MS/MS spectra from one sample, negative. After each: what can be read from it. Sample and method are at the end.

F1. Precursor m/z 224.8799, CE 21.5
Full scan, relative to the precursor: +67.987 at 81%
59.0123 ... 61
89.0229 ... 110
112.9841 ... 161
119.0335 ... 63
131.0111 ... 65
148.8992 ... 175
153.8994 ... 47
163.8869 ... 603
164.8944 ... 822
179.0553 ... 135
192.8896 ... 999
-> Likely inorganic or metal-containing ion. tR 34.5 min.

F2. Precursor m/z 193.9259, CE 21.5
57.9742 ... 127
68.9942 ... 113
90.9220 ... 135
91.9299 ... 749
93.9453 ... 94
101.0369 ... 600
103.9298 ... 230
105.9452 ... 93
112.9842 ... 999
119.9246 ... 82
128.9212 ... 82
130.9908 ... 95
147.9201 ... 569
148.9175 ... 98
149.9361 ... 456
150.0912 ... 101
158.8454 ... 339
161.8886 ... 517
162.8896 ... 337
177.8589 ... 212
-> Likely inorganic or metal-containing ion. The spectrum may be mixed. tR 34.5 min.

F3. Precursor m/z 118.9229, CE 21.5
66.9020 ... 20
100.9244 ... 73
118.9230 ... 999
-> Likely inorganic or metal-containing ion. This scan alone may not settle the call. The spectrum may be mixed. tR 34.5 min.

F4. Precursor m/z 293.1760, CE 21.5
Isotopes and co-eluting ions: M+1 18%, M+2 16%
53.0068 ... 23
71.0123 ... 70
112.9842 ... 113
166.8902 ... 104
220.1464 ... 92
221.1541 ... 568 = C14H21O2- (loss of C3H4O2)
236.1050 ... 999 = C13H16O4-•
236.1295 ... 39
249.1845 ... 20
260.8778 ... 885
293.1762 ... 416 = C17H25O4- (precursor)
-> C17H25O4-; most likely C17H26O4 as [M-H]-. No structure assigned. This scan alone may not settle the call. tR 34.5 min.

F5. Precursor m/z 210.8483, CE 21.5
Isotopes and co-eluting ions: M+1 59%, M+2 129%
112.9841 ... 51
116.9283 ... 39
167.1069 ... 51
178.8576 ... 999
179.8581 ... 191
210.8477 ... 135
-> Likely inorganic or metal-containing ion. tR 34.5 min.

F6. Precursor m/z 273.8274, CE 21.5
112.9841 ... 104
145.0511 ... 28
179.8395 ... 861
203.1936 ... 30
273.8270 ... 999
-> Likely inorganic or metal-containing ion. This scan alone may not settle the call. tR 34.5 min.

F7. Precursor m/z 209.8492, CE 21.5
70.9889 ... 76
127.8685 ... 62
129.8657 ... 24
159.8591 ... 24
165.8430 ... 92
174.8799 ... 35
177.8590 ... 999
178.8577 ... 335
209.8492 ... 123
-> Likely inorganic or metal-containing ion. tR 34.5 min.

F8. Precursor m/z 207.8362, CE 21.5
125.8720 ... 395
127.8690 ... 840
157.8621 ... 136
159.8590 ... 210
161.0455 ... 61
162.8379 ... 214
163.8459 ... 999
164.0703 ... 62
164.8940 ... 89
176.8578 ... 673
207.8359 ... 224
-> Likely inorganic or metal-containing ion. The spectrum may be mixed. tR 34.5 min.

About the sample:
Organism: Solanum lycopersicum
Acquired on: Thermo Q Exactive Plus Orbitrap
Preparation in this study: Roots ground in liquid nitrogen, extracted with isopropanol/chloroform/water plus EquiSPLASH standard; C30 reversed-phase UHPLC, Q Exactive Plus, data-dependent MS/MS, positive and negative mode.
Treatment: hypoxia (48 h waterlogging)
Extract: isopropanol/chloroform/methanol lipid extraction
Method: C30 reversed phase, negative mode
Strain: Moneymaker
Material: roots
Study: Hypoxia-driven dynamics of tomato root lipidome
